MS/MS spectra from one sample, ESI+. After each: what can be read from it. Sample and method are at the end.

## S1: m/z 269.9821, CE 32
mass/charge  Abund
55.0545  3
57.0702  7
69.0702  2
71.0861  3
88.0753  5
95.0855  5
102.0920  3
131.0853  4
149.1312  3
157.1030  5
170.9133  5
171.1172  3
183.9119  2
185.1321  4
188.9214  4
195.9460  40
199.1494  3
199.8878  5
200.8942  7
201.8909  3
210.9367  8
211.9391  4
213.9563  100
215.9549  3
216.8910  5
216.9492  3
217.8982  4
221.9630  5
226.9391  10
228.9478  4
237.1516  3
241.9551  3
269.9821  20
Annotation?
Reads as inorganic or metal-containing ion. Estimated probability 0.80. The spectrum may be mixed. Observed at 16.3 min.

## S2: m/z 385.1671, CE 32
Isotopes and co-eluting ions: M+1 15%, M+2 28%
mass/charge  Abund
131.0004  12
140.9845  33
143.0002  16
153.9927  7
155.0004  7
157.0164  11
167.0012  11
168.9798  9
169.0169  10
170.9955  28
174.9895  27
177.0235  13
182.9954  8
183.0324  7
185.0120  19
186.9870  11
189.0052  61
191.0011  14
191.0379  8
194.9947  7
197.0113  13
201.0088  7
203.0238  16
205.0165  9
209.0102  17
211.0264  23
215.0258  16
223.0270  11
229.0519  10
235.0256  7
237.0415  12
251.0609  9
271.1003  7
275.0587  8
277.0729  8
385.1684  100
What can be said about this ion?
Probably not a sample metabolite as such: nickel adduct ion, NiC14H35N2O4S+. Estimated probability 0.56. Observed at 16.3 min.

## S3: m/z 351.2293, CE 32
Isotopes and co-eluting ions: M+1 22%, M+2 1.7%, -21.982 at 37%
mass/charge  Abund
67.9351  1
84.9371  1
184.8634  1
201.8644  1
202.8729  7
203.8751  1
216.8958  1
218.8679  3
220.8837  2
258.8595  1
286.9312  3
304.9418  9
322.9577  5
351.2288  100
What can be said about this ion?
Composition C22H32NaO2+; not identified further. This ion alone may not settle the call. Observed at 16.3 min.

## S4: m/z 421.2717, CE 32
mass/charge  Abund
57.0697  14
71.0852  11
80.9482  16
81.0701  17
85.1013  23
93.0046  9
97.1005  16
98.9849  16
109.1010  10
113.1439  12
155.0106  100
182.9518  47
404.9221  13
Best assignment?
Ion formula probably C21H42O6P+. Estimated probability 0.74. Observed at 16.3 min.
Chance of each structure for C21H41O6P [M+H]+: CPA(18:0/0:0), CCCCCCCCCCCCCCCCCC(=O)OCC1COP(=O)(O)O1 41%; none of these 59%

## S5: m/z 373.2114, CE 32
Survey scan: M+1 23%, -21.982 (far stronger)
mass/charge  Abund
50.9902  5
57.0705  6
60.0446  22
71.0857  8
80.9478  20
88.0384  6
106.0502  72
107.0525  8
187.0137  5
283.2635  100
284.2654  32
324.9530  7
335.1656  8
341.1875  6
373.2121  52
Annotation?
By mass alone: 106.0502 C3H8NO3+, 71.0857 C5H11+, 60.0446 C2H6NO+. Formula: undetermined. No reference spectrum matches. Observed at 16.3 min.

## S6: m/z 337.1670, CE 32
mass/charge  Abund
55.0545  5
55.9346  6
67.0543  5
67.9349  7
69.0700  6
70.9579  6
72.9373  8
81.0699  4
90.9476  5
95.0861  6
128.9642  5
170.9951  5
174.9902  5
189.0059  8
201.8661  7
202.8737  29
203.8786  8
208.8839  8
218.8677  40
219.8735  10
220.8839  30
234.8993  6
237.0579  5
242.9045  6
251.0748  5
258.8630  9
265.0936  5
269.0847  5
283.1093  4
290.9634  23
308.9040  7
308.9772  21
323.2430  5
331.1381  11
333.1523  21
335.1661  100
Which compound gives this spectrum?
Reads as metal adduct ion. This scan alone may not settle the call. Estimated probability 0.86. The spectrum may be mixed. Observed at 16.4 min.

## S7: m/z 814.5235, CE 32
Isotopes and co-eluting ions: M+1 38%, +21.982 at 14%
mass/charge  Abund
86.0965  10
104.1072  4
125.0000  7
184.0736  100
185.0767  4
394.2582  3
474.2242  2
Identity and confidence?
Ion formula probably C43H77NO11P+. Estimated probability 0.68. Observed at 16.3 min.

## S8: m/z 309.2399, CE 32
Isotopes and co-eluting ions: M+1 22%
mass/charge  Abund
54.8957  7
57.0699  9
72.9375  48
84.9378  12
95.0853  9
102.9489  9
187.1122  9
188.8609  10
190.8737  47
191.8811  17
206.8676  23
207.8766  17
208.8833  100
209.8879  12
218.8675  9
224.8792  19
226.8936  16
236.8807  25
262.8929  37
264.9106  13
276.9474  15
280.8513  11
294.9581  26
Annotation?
By mass alone: 95.0853 C7H11+, 57.0699 C4H9+. Formula: undetermined. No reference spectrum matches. Observed at 16.3 min.

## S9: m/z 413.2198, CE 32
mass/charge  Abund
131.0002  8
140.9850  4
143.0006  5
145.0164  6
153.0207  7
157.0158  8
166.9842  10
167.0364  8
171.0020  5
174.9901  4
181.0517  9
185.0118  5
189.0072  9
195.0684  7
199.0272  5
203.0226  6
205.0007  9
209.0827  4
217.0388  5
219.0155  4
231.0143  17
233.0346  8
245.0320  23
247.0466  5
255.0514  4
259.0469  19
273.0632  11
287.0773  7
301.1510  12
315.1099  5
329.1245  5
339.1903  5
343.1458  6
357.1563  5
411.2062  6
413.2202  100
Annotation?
Formula: undetermined. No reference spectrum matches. The spectrum may be mixed. Observed at 16.4 min.

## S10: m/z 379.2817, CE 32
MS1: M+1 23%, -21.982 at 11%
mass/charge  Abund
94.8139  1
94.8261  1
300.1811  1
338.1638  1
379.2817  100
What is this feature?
Composition C21H40NaO4+; not identified further. This ion alone may not settle the call. Observed at 16.3 min.

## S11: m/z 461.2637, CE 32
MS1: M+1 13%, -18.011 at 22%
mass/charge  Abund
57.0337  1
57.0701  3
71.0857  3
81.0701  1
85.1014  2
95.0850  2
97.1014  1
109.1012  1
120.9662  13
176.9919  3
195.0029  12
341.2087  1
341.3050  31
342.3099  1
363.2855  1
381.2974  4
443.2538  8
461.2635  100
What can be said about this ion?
Precursor loses H2O to 443.2538, HPO3 to 381.2974. Peaks explained: 443.2538 C21H41NaO6P+, 381.2974 C21H42NaO4+, 195.0029 C3H9NaO6P+, 176.9919 C3H7NaO5P+, 71.0857 C5H11+, 57.0701 C4H9+. Composition C21H43NaO7P+; not identified further. Observed at 16.3 min.

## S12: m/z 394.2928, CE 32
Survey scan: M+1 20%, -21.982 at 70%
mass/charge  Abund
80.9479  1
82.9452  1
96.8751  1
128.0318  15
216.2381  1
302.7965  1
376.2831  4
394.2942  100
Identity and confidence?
Precursor loses H2O to 376.2831. Ion formula probably C21H41NNaO4+. Estimated probability 0.81. Observed at 16.3 min.
Chance of each structure for C21H41NO4 [M+Na]+: Ser-C18:0, CCCCCCCCCCCCCCCCCC(=O)NC(CO)C(=O)O 12%; none of these 88%

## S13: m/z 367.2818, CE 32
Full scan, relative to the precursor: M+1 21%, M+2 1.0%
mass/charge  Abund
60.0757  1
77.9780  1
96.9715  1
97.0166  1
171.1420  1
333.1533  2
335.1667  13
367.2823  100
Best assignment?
Ion formula probably C20H40NaO4+. This ion alone may not settle the call. Observed at 16.3 min.

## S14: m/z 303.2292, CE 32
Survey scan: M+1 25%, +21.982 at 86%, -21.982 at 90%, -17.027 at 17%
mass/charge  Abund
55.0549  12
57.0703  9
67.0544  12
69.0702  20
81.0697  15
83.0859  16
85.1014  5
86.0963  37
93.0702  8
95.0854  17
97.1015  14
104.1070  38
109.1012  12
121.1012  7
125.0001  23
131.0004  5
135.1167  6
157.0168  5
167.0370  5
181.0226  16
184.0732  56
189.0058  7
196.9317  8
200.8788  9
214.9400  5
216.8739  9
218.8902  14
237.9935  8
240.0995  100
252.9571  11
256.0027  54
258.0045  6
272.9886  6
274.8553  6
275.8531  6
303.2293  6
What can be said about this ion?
By mass alone: 104.1070 C5H14NO+, 95.0854 C7H11+, 86.0963 C5H12N+, 83.0859 C6H11+, 69.0702 C5H9+. Formula: undetermined. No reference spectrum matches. Observed at 16.4 min.

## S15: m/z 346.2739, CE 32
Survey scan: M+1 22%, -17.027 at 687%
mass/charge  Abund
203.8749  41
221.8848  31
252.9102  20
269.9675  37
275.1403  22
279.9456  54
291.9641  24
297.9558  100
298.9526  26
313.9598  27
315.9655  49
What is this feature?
Ion formula probably C22H36NO2+. This scan alone may not settle the call. Some main peaks are unassigned, so the spectrum may be mixed. Observed at 16.3 min.

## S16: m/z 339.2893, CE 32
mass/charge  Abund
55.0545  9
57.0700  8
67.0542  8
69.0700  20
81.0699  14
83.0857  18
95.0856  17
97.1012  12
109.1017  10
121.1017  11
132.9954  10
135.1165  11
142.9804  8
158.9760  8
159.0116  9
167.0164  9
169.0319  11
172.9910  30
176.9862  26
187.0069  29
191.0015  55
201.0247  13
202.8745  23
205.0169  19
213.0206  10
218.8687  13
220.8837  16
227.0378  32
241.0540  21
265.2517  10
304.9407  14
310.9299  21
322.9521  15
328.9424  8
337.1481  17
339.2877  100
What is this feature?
Composition C21H39O3+; not identified further. This scan alone may not settle the call. Some main peaks are unassigned, so the spectrum may be mixed. The spectrum may be mixed. Observed at 16.3 min.

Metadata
Species: Homo sapiens
MS platform: Thermo Q Exactive HF-X Orbitrap
Birth outcome: Not-live birth
Material: seminal plasma
Clinical group: low semen quality
Run details: seminal quality: LSQ
Project: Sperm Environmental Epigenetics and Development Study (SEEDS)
